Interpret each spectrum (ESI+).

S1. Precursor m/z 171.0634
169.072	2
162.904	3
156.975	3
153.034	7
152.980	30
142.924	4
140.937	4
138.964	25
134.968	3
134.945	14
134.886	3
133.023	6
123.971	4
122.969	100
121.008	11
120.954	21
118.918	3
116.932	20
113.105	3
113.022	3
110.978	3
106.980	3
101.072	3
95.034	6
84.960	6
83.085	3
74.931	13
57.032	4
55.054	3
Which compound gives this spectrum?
Likely inorganic or metal-containing ion. RT 3.4 min.

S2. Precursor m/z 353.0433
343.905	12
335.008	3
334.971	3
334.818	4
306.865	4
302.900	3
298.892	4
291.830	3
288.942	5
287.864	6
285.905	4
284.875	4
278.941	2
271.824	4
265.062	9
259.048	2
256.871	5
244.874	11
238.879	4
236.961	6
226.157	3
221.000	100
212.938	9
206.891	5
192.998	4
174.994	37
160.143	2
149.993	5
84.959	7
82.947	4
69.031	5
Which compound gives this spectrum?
Precursor loses C5H8O4 to 221.000. Formula candidates: C9H15N4O7P2+ (44% of fragment height). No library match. RT 3.5 min.

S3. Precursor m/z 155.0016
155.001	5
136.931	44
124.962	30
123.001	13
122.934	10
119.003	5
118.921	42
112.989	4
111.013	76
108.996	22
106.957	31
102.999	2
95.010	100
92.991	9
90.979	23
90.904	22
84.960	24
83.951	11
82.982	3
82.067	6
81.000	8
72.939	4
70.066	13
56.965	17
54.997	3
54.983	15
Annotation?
Precursor loses CH2O2 to 108.996. Formula: undetermined. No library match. RT 3.6 min.

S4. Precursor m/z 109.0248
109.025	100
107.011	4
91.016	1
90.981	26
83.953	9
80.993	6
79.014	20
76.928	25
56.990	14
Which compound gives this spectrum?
Precursor loses C2H4 to 80.993, CH2O to 79.014. Formula: undetermined. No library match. RT 3.9 min.

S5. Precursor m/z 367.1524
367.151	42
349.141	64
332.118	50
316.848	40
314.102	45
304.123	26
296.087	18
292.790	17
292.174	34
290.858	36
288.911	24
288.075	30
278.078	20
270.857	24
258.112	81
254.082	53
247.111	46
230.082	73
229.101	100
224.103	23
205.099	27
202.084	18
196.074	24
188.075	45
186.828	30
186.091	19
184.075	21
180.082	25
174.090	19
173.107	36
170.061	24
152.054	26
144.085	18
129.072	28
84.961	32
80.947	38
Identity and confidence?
The ion is C17H23N2O7+. A better scan would help confirm this. RT 3.9 min.

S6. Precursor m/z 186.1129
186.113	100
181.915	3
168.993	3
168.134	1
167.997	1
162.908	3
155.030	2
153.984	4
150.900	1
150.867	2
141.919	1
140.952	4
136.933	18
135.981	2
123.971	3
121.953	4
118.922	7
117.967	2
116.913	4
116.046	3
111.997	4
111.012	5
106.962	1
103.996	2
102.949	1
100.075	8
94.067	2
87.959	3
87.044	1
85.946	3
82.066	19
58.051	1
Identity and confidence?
Formula: undetermined. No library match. RT 4.0 min.

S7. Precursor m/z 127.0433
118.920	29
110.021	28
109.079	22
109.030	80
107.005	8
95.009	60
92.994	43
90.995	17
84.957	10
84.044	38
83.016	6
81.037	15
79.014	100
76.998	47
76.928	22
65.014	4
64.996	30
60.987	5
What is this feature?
Precursor loses CH2O2 to 81.037. Formula: undetermined. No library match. RT 4.3 min.

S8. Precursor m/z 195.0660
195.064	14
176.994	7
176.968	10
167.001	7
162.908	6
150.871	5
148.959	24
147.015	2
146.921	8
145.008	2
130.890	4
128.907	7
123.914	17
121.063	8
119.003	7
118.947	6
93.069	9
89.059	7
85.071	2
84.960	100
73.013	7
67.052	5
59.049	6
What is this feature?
Formula: undetermined. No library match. RT 5.0 min.

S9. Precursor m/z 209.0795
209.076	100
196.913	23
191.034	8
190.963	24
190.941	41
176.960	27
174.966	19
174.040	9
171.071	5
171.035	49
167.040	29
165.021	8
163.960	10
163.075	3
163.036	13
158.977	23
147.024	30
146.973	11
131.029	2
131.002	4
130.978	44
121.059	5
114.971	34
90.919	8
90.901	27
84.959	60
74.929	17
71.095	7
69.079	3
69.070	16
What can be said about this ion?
Precursor loses C2H6O to 163.036. Formula: undetermined. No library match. RT 5.3 min.

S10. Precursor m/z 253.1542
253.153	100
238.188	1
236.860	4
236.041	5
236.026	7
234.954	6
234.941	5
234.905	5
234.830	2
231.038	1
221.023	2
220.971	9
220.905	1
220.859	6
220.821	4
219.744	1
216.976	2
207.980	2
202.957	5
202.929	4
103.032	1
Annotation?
Ion formula probably C11H22N2NaO3+. This ion alone may not settle the call. RT 5.3 min.

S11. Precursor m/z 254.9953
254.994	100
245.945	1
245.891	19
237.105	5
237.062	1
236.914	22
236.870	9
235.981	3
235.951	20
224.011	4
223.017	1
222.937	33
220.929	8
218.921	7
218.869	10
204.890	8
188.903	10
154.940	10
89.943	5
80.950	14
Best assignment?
Likely inorganic or metal-containing ion. RT 5.4 min.

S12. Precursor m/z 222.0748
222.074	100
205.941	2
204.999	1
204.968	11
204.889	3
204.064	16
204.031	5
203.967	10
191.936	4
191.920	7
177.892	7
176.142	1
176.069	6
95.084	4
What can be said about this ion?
Precursor loses H2O to 204.064, CH2O2 to 176.069. Formula: undetermined. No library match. RT 5.5 min.

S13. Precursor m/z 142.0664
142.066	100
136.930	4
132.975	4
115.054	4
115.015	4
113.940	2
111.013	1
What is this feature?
Ion formula probably C10H8N+. Possibly formed in the source. RT 5.6 min.

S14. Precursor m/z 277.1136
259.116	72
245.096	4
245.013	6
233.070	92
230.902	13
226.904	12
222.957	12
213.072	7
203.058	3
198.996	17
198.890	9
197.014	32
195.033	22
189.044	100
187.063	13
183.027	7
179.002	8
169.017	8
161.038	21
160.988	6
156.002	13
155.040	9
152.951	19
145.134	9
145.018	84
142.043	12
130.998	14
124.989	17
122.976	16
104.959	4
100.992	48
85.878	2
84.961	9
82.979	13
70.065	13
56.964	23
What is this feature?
Formula: undetermined. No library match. RT 5.6 min.

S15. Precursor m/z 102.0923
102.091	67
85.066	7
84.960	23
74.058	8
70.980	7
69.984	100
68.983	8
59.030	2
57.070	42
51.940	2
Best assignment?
The ion is C5H12NO+. Much of the strong signal is not assigned to this ion. RT 5.8 min.

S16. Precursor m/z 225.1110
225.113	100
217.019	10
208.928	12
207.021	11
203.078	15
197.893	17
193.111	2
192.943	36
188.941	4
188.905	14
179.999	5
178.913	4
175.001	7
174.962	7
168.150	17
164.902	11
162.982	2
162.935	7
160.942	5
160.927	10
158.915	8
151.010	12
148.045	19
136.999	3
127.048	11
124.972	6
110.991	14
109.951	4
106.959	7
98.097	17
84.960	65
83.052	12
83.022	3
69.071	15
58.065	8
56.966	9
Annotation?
Formula: undetermined. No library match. RT 5.9 min.

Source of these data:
Source: Mus musculus
Acquired on: 6545 Q-TOF LC/MS
Preparation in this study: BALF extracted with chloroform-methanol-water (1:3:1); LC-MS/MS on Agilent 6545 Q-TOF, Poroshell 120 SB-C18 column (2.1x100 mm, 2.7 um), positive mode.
Material: bronchoalveolar lavage fluid
Health: ARDS model
Extract: chloroform-methanol-water (1:3:1)
Latitude and longitude as deposited: 40.00 N, 83.02 W
Treatment: sham (no EV treatment)
Title: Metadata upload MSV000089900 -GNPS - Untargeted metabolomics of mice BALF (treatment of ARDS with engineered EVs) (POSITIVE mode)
Keywords: BALF, Mouse, ARDS, Extracellular vesicles
